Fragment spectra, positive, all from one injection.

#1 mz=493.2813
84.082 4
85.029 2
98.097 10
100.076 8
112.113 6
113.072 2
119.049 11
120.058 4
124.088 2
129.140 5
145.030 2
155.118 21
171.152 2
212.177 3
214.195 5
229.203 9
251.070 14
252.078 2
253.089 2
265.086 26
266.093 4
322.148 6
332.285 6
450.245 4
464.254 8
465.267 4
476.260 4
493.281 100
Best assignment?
Tentatively O=C1C2c3cc(ccc3OC2c2ccc(O)cc2)C2CC(O)=NCCCN1CCCCNCCCN2 or a related isomer (C28H36N4O4, [M+H]+). Likely class: 2-arylbenzofuran flavonoids. RT = 182 s.
Structure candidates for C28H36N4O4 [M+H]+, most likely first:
O=C1C2c3cc(ccc3OC2c2ccc(O)cc2)C2CC(O)=NCCCN1CCCCNCCCN2: 35%
O=C1CC2NCCCNCCCCN(CCCN1)C(=O)C=Cc1ccc(O)c(c1)Oc1ccc2cc1: 12%
O=C1CC2NCCCNCCCCN(CCCN1)C(=O)C1c3c(cccc32)OC1c1ccc(O)cc1: 11%
O=C1CC2NCCCCNCCCN(CCCN1)C(=O)C1c3cc2ccc3OC1c1ccc(O)cc1: 6%
not listed: 36%

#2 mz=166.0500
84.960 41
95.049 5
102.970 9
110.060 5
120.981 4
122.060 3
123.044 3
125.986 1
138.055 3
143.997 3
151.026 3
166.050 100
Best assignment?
Reads as calcium adduct ion (CaC2H12N3O3+). RT = 182 s

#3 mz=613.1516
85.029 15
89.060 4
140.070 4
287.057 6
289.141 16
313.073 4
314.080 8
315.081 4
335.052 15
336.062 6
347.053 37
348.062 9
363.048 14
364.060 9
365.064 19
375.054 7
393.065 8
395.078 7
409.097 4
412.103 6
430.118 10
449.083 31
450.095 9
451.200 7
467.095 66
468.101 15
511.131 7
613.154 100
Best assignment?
Tentatively 3'-O-Methylmaysin, COc1cc(-c2cc(=O)c3c(O)c(C4OC(C)C(=O)C(O)C4OC4OC(C)C(O)C(O)C4O)c(O)cc3o2)ccc1O or a related isomer (C28H30O14, [M+Na]+). RT = 183 s

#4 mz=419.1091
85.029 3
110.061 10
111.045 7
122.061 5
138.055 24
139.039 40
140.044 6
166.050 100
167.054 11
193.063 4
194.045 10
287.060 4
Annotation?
Fragments with one fitting formula: 139.039 C7H7O3+, 138.055 C7H8NO2+. RT = 184 s

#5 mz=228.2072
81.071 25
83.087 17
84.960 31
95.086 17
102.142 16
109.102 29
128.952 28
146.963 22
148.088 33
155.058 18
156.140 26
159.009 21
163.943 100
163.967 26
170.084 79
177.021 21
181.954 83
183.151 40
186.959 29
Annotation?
Tentative composition C12H26N3O+. This scan alone may not settle the call. RT = 184 s

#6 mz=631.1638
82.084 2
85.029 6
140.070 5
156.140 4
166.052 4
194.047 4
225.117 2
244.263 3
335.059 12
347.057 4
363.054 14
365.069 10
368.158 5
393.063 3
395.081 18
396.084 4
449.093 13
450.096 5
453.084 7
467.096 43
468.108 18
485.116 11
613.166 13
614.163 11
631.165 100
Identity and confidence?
Tentatively COc1cc(-c2cc(=O)c3c(O)c(C4OC(CO)C(O)C(O)C4OC4OC(C)C(O)C(O)C4O)c(O)cc3o2)ccc1O or a related isomer (C28H32O15, [M+Na]+). Likely class: Flavonoids. RT = 186 s

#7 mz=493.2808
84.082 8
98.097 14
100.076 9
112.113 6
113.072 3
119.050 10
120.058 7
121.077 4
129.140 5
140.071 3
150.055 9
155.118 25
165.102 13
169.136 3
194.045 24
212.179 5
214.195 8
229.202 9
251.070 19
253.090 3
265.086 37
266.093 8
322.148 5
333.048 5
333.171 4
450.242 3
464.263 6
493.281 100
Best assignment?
Tentatively O=C1C2c3cc(ccc3OC2c2ccc(O)cc2)C2CC(O)=NCCCN1CCCCNCCCN2 or a related isomer (C28H36N4O4, [M+H]+). Likely class: 2-arylbenzofuran flavonoids. RT = 187 s.
Structure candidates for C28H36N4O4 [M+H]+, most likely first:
O=C1C2c3cc(ccc3OC2c2ccc(O)cc2)C2CC(O)=NCCCN1CCCCNCCCN2: 37%
O=C1CC2NCCCCNCCCN(CCCN1)C(=O)C1c3cc2ccc3OC1c1ccc(O)cc1: 8%
O=C1CC2NCCCNCCCCN(CCCN1)C(=O)C=Cc1ccc(O)c(c1)Oc1ccc2cc1: 8%
O=C1CC2NCCCNCCCCN(CCCN1)C(=O)C1c3c(cccc32)OC1c1ccc(O)cc1: 6%
not listed: 41%

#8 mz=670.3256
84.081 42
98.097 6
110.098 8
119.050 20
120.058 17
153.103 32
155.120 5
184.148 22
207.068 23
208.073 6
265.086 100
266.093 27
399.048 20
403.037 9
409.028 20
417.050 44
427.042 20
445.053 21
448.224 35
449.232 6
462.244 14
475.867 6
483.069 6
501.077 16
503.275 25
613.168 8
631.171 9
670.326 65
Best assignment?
Fragments with one fitting formula: 153.103 C8H13N2O+, 84.081 C5H10N+. RT = 188 s

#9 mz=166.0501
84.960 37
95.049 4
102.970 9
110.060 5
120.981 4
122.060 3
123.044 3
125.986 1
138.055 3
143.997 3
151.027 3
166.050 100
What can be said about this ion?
Reads as calcium adduct ion (CaC2H12N3O3+). RT = 188 s

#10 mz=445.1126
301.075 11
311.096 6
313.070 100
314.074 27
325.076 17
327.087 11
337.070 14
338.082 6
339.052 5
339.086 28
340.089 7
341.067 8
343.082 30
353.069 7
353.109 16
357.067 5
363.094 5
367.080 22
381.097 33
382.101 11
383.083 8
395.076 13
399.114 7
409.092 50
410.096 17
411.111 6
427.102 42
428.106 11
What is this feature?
Ion C22H21O10+, likely [M+H]+ of C22H20O10; structure open. Likely class: Flavonoids. RT = 189 s

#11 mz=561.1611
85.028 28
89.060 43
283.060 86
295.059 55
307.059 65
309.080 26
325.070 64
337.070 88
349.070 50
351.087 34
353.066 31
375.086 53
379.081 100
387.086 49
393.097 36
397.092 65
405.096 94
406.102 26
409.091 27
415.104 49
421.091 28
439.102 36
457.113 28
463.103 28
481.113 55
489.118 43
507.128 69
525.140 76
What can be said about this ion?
Likely cassiaoccidentalin A, CC1OC(c2c(O)cc3oc(-c4ccc(O)cc4)cc(=O)c3c2O)C(OC2OC(C)C(O)C(O)C2O)C(=O)C1O or a close isomer (C27H28O13, [M+H]+). Likely class: Flavonoids. RT = 189 s

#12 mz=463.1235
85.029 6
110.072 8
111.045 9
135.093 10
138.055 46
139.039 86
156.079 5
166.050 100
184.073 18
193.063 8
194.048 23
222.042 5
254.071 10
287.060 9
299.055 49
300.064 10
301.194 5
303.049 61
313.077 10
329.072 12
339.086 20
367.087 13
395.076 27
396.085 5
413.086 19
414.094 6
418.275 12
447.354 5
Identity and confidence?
Composition C22H23O11+; not identified further. RT = 191 s

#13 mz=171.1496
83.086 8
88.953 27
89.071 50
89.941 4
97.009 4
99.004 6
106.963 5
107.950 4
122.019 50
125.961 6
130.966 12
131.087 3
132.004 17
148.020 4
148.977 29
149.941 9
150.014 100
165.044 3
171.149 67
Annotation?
Tentative composition C9H19N2O+. The call may need more than this one scan. Much of the strong signal is not assigned to this ion. RT = 191 s

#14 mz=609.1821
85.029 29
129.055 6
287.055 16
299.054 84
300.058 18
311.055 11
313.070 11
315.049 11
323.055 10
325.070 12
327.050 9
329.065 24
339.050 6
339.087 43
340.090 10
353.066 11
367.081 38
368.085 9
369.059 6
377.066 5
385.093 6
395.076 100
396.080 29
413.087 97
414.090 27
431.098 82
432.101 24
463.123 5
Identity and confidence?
Ion C28H33O15+, likely [M+H]+ of C28H32O15; structure open. RT = 192 s

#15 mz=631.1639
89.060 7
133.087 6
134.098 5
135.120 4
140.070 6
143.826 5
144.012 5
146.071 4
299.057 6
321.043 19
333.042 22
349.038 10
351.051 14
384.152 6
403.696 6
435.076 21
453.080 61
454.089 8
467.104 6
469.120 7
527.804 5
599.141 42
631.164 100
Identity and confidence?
Tentative composition C28H32NaO15+. This scan alone may not settle the call. RT = 192 s

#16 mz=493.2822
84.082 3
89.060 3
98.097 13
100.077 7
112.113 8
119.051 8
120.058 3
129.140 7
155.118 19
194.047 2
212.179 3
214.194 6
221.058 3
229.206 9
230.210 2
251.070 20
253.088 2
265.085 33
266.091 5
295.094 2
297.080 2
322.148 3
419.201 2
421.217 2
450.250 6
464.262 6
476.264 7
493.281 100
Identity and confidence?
Tentatively O=C1C2c3cc(ccc3OC2c2ccc(O)cc2)C2CC(O)=NCCCN1CCCCNCCCN2 or a related isomer (C28H36N4O4, [M+H]+). Likely class: 2-arylbenzofuran flavonoids. RT = 193 s.
Structure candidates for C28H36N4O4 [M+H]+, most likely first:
O=C1C2c3cc(ccc3OC2c2ccc(O)cc2)C2CC(O)=NCCCN1CCCCNCCCN2: 35%
O=C1CC2NCCCNCCCCN(CCCN1)C(=O)C=Cc1ccc(O)c(c1)Oc1ccc2cc1: 12%
O=C1CC2NCCCNCCCCN(CCCN1)C(=O)C1c3c(cccc32)OC1c1ccc(O)cc1: 11%
O=C1CC2NCCCCNCCCN(CCCN1)C(=O)C1c3cc2ccc3OC1c1ccc(O)cc1: 6%
not listed: 36%

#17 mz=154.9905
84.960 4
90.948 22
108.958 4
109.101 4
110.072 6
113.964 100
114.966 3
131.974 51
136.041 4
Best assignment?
Reads as inorganic or metal-containing ion. RT = 193 s

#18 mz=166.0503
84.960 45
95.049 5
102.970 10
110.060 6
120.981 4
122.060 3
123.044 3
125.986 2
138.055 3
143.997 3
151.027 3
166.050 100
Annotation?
Reads as calcium adduct ion (CaC2H12N3O3+). RT = 194 s

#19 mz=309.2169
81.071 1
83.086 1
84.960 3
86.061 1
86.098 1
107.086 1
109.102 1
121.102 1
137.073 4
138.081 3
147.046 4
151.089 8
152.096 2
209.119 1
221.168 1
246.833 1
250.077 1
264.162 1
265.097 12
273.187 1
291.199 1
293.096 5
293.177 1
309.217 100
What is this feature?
Tentative composition C17H29N2O3+. This scan alone may not settle the call. RT = 195 s

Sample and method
Source: Zea mays
Acquired on: Q-Exactive
Preparation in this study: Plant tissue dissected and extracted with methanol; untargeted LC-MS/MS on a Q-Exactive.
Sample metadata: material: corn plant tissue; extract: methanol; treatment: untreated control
Data set: Corn-Bacillus Interaction V
Tags: Metabolomics, LC-MS/MS, Corn, Plant Microbe interaction
MassIVE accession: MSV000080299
